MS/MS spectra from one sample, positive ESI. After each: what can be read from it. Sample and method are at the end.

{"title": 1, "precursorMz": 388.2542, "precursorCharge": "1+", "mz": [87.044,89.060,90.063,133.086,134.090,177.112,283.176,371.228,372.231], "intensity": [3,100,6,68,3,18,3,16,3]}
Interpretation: Fragment formulas: 371.228 C16H35O9+, 177.112 C8H17O4+, 133.086 C6H13O3+, 89.060 C4H9O2+. [M+NH4]+ of C16H34O9, probably Octaethylene glycol, OCCOCCOCCOCCOCCOCCOCCOCCO. Class: Organooxygen compounds. Confidence 0.89. Observed at 3.1 min.
Possible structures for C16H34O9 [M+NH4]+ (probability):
  Octaethylene glycol, OCCOCCOCCOCCOCCOCCOCCOCCO (0.89)
  other (0.11)

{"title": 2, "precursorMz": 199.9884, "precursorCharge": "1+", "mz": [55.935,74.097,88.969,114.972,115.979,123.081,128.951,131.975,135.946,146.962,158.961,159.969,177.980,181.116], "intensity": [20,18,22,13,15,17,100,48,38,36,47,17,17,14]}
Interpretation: Likely inorganic or metal-containing ion. Confidence 0.80. Observed at 3.2 min.

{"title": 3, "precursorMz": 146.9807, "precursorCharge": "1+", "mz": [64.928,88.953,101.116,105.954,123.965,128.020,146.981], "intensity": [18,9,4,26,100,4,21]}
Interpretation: Likely inorganic or metal-containing ion. Confidence 0.80. Observed at 3.2 min.

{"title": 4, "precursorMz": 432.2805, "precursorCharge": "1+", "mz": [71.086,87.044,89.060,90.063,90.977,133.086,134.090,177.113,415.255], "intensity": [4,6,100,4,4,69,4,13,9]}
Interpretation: Main product ions: 133.086 C6H13O3+, 89.060 C4H9O2+. [M+NH4]+ of C18H38O10, probably Nonaethylene glycol, OCCOCCOCCOCCOCCOCCOCCOCCOCCO. Class: Organooxygen compounds. Confidence 0.86. Observed at 3.2 min.
Possible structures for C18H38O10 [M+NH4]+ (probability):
  Nonaethylene glycol, OCCOCCOCCOCCOCCOCCOCCOCCOCCO (0.86)
  other (0.14)

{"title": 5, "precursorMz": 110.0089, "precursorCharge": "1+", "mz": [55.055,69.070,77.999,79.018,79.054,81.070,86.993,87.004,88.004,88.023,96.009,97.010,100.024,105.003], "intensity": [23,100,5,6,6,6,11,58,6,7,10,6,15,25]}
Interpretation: Probably not a sample metabolite as such: magnesium adduct ion, MgC3H4NO2+. A better scan would help confirm this. Confidence 0.87. Observed at 3.3 min.

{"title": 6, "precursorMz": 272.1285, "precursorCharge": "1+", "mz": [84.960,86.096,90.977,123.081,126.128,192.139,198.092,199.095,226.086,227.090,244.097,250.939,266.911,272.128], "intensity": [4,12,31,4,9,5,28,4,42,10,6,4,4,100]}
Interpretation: C16H18NO3+; most likely C16H17NO3 as [M+H]+. No structure assigned. Confidence 0.74. Observed at 3.3 min.

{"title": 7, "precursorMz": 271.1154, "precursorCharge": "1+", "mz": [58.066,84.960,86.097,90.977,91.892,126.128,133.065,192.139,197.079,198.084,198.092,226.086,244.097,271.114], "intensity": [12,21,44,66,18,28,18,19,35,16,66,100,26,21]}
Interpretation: Small ions: 86.097 C5H12N+, 58.066 C3H8N+. Observed at 3.3 min.

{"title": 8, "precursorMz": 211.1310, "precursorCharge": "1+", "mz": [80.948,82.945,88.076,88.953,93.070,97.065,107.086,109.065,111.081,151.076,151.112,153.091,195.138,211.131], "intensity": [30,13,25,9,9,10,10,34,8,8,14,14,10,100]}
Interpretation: The ion is C10H20NaO3+. Another ion of the same compound would help confirm this. Observed at 3.3 min.

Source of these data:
Instrument: Q Exactive
Run details: run type: pooled QC
Data set: Nicotine Feeding Response Metabolomics
